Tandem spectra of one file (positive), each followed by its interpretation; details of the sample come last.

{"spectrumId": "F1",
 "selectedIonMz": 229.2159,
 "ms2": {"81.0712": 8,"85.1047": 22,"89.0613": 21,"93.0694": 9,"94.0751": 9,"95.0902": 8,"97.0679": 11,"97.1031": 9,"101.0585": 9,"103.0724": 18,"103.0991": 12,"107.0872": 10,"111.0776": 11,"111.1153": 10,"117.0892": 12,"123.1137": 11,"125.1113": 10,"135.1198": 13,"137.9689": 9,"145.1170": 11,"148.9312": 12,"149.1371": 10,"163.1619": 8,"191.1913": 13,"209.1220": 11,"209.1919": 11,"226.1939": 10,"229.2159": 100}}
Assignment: Ion formula C14H29O2+; adduct and structure open. Some main peaks are unassigned, so the spectrum may be mixed. tR 7.2 min.

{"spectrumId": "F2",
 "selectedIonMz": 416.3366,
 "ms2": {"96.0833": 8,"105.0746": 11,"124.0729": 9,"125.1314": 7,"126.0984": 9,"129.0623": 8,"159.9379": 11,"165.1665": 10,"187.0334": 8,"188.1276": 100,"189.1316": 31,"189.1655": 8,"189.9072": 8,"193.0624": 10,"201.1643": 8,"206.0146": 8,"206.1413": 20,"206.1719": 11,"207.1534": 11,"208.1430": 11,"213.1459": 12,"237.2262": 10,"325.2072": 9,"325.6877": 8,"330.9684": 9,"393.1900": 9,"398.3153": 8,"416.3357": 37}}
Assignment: Best ion formula, uncertain: C23H46NO5+. tR 7.2 min.

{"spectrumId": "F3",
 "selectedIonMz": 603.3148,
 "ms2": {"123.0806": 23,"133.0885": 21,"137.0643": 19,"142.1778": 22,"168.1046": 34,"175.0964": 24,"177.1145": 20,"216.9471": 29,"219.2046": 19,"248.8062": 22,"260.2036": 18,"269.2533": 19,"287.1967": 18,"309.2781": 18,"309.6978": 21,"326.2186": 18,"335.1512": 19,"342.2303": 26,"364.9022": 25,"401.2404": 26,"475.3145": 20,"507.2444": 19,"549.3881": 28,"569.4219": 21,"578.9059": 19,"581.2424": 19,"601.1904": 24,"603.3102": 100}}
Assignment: Best ion formula, uncertain: C29H43N6O8+. This spectrum alone may not be enough to confirm it. tR 7.3 min.

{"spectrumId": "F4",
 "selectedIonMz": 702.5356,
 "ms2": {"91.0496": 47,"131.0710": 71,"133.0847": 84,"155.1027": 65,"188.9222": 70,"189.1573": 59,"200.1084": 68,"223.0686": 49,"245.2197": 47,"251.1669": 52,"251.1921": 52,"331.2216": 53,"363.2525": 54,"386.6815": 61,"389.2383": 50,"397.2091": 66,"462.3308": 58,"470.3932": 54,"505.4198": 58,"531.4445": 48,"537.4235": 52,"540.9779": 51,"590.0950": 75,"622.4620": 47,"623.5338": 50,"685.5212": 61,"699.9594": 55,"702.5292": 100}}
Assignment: Best ion formula, uncertain: C35H76NO12+. A better scan would help confirm this. tR 7.2 min.

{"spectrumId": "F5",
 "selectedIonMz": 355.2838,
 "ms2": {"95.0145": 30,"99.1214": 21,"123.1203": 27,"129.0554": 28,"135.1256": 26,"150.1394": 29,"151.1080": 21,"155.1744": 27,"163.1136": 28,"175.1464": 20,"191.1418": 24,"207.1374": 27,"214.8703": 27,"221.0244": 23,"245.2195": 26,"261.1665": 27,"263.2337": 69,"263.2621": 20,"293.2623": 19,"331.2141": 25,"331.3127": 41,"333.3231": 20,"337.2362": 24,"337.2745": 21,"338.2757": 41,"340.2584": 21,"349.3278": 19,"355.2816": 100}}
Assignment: Best ion formula, uncertain: C21H39O4+. A better scan would help confirm this. Some main peaks are unassigned, so the spectrum may be mixed. tR 7.2 min.

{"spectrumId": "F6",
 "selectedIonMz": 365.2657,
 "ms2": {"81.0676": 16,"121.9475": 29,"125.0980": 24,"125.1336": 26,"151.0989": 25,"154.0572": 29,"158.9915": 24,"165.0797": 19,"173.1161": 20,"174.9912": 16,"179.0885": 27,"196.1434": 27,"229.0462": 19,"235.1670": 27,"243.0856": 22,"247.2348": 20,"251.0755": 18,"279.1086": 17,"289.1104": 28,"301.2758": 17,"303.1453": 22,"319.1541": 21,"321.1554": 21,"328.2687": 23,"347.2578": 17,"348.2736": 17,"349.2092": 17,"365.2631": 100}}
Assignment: Best ion formula, uncertain: C20H38NaO4+. This ion alone may not settle the call. Some main peaks are unassigned, so the spectrum may be mixed. tR 7.2 min.

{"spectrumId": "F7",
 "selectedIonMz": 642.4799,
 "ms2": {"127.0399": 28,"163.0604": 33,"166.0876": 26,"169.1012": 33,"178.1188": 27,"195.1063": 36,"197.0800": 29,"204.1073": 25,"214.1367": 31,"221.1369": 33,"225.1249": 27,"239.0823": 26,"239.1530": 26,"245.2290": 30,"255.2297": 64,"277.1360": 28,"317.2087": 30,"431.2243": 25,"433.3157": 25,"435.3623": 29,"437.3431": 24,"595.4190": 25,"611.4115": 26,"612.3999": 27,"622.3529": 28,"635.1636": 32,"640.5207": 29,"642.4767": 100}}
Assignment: Ion formula C32H68NO11+; adduct and structure open. A better scan would help confirm this. tR 7.2 min.

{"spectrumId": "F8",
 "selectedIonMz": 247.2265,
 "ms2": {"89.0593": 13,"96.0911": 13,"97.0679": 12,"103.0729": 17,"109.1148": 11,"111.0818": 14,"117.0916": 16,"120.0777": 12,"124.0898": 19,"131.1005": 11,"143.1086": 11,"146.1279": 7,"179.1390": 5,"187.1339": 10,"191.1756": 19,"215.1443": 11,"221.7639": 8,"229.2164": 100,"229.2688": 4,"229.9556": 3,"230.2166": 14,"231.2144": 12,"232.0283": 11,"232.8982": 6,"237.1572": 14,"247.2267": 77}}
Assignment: Best ion formula, uncertain: C14H31O3+. tR 7.2 min.

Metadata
Sample origin: Homo sapiens
Acquired on: maXis
Study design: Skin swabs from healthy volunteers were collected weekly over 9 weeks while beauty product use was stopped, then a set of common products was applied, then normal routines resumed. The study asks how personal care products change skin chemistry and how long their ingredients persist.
Treatment: common beauty products applied
Clinical group: healthy
Method: C18 positive ESI, maXis Q-TOF
Material: skin swab, Face
Time: week 5.5
Title: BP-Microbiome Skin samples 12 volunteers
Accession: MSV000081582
